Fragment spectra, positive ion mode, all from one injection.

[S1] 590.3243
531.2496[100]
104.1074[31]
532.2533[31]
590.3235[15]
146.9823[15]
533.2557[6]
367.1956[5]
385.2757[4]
A weak lead: LPC 22:6, C30H50NO7P, [M+Na]+. (p = 0.63). RT = 6.8 min.
Peak formulas, by exact mass: m/z 104.1074 C5H14NO+ | m/z 146.9823 C2H5NaO4P+ | m/z 385.2757 C25H37O3+ | m/z 531.2496 C27H41NaO7P+ loss of C3H9N

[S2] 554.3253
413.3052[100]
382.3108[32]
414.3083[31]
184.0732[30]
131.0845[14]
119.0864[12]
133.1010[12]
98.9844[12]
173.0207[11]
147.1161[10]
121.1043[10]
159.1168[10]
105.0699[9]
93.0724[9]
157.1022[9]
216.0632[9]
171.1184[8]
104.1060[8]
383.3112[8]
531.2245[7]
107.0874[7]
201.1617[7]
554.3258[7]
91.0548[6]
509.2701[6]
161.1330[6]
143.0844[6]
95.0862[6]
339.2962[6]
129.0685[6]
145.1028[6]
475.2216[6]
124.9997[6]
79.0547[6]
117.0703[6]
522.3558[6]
Best ion formula, uncertain: C29H49NO7P+. (p = 0.80). RT = 7.2 min.
Peak formulas, by exact mass: m/z 79.0547 C6H7+ | m/z 91.0548 C7H7+ | m/z 95.0862 C7H11+ | m/z 98.9844 H4O4P+ | m/z 104.1060 C5H14NO+ | m/z 105.0699 C8H9+ | m/z 117.0703 C9H9+ | m/z 119.0864 C9H11+ | m/z 124.9997 C2H6O4P+ | m/z 131.0845 C10H11+ | m/z 133.1010 C10H13+ | m/z 147.1161 C11H15+ | m/z 157.1022 C12H13+ | m/z 159.1168 C12H15+ | m/z 161.1330 C12H17+ | m/z 173.0207 C3H10O6P+ | m/z 216.0632 C5H15NO6P+ | m/z 413.3052 C27H41O3+ loss of C2H8NO4P | m/z 509.2701 C27H42O7P+ loss of C2H7N | m/z 554.3258 C29H49NO7P+ (precursor)

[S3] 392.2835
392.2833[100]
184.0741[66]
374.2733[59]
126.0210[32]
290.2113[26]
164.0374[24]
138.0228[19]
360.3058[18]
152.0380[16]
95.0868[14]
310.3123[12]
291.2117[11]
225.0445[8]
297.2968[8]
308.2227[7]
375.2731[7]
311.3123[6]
Ranked ion formulas (unconfirmed): C20H42NO4S+ 0.68. If right, neutral C20H41NO4S, [M+H]+. Under C20H42NO4S+: assigned ions: 374.2733 C20H40NO3S+, 310.3123 C20H40NO+, 164.0374 C5H10NO3S+, 152.0380 C4H10NO3S+, 138.0228 C3H8NO3S+, 126.0210 C2H8NO3S+. Mass differences fit H2O to 374.2733. RT = 7.5 min

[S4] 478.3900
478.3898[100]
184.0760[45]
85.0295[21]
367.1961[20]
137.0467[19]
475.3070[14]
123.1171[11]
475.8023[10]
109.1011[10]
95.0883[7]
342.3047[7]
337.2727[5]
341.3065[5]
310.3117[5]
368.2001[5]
Fragments with one fitting formula: 123.1171 C9H15+, 109.1011 C8H13+, 85.0295 C4H5O2+. RT = 8.0 min

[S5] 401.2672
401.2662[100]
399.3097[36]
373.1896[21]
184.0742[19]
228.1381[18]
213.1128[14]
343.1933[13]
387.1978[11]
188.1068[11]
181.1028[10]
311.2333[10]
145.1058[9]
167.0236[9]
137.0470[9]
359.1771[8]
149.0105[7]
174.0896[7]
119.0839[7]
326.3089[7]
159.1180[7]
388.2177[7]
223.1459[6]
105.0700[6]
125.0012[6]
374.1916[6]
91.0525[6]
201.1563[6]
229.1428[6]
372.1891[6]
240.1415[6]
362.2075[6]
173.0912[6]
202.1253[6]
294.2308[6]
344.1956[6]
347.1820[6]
Fragments with one fitting formula: 159.1180 C12H15+, 105.0700 C8H9+. RT = 8.1 min

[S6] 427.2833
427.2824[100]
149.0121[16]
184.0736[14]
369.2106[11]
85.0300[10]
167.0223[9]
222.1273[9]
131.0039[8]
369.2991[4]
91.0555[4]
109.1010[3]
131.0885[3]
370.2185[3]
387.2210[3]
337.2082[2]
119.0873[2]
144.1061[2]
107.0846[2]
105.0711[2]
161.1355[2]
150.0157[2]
Fragments with one fitting formula: 109.1010 C8H13+, 105.0711 C8H9+. RT = 8.3 min

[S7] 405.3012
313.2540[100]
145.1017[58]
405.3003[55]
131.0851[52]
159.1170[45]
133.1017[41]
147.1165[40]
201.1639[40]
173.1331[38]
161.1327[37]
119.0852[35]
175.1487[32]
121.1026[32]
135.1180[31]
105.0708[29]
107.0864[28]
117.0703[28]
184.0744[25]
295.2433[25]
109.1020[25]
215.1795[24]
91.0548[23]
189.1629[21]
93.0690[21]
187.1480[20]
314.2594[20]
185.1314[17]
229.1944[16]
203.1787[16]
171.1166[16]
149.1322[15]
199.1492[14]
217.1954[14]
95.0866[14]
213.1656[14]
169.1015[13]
Likely formula C25H40O4 ([M+H]+, ion C25H41O4+). (p = 0.90). RT = 8.3 min.
Peak formulas, by exact mass: m/z 91.0548 C7H7+ | m/z 93.0690 C7H9+ | m/z 95.0866 C7H11+ | m/z 105.0708 C8H9+ | m/z 107.0864 C8H11+ | m/z 109.1020 C8H13+ | m/z 117.0703 C9H9+ | m/z 119.0852 C9H11+ | m/z 131.0851 C10H11+ | m/z 133.1017 C10H13+ | m/z 135.1180 C10H15+ | m/z 145.1017 C11H13+ | m/z 147.1165 C11H15+ | m/z 149.1322 C11H17+ | m/z 159.1170 C12H15+ | m/z 161.1327 C12H17+ | m/z 169.1015 C13H13+ | m/z 171.1166 C13H15+ | m/z 173.1331 C13H17+ | m/z 175.1487 C13H19+ | m/z 185.1314 C14H17+ | m/z 187.1480 C14H19+ | m/z 189.1629 C14H21+ | m/z 199.1492 C15H19+ | m/z 201.1639 C15H21+ | m/z 203.1787 C15H23+ | m/z 215.1795 C16H23+ loss of C9H18O4 | m/z 217.1954 C16H25+ loss of C9H16O4 | m/z 229.1944 C17H25+ loss of C8H16O4 | m/z 295.2433 C22H31+ loss of C3H10O4 | m/z 313.2540 C22H33O+ loss of C3H8O3 | m/z 405.3003 C25H41O4+ (precursor)

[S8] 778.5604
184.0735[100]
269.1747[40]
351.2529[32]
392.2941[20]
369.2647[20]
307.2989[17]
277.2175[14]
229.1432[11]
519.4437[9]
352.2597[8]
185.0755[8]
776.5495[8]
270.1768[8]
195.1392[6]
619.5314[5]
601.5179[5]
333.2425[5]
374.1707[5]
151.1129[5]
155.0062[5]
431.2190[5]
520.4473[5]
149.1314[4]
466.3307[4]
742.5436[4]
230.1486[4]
Probably PE O-36:2;O3, C41H80NO10P, as [M+H]+. (p = 0.73). RT = 8.8 min.
Peak formulas, by exact mass: m/z 151.1129 C10H15O+ | m/z 195.1392 C12H19O2+ | m/z 229.1432 C12H21O4+ | m/z 269.1747 C15H25O4+ | m/z 277.2175 C18H29O2+ | m/z 307.2989 C21H39O+ | m/z 333.2425 C21H33O3+ | m/z 351.2529 C21H35O4+ | m/z 352.2597 C17H39NO4P+ | m/z 369.2647 C21H37O5+ | m/z 466.3307 C23H49NO6P+ | m/z 519.4437 C33H59O4+ | m/z 520.4473 C29H63NO4P+ | m/z 601.5179 C39H69O4+ loss of C2H12NO6P | m/z 619.5314 C39H71O5+ loss of C2H10NO5P

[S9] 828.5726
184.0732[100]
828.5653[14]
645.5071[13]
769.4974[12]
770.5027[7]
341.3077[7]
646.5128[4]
Best ion formula, uncertain: C43H84NNaO10P+. This ion alone may not settle the call. (p = 0.81). RT = 8.8 min.
Peak formulas, by exact mass: m/z 769.4974 C40H75NaO10P+ loss of C3H9N | m/z 828.5653 C43H84NNaO10P+ (precursor)

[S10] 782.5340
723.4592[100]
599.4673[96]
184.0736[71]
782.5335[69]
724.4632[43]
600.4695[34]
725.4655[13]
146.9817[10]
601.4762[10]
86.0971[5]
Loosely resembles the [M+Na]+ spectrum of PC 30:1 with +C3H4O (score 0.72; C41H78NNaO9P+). Mass differences fit C3H9N to 723.4592. RT = 8.9 min

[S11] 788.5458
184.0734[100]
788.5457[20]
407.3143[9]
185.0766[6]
Probably PS 36:2, C42H78NO10P, as [M+H]+. (p = 0.83). RT = 9.2 min.
Peak formulas, by exact mass: m/z 407.3143 C25H43O4+ | m/z 788.5457 C42H79NO10P+ (precursor)

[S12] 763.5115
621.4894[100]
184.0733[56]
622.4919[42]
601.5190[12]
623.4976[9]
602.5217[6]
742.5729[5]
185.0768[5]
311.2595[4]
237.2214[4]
Best ion formula, uncertain: C43H73NO8P+. What was isolated is the M+1 isotope of that ion. (p = 0.88). RT = 10.1 min

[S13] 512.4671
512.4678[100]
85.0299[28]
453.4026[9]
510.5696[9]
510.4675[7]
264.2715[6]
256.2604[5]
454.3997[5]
Composition C31H62NO4+; not identified further. RT = 12.2 min

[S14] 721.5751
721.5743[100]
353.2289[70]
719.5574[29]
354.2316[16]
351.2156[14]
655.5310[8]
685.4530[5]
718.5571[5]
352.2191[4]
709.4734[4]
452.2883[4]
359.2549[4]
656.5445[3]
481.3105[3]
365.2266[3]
Ranked ion formulas (unconfirmed): C42H77N2O7+ 0.12. RT = 12.5 min

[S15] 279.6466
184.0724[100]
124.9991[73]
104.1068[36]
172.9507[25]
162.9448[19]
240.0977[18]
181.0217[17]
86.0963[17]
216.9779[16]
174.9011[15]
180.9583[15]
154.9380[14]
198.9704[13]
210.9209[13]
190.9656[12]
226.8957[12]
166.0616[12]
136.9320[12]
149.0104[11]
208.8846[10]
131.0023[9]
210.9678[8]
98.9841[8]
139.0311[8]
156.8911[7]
No confident match or formula. RT = 13.2 min

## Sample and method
Source given for the study: food metagenome
Mass spectrometer: maXis
This injection: material: Trout_raw; setting: solid material, frozen; method: C18 reverse phase UHPLC, ESI positive, Bruker maXis impact HD; extract: ethanol-water (19:1)
Data set: GFOP - Food - Beverage - Data set 1
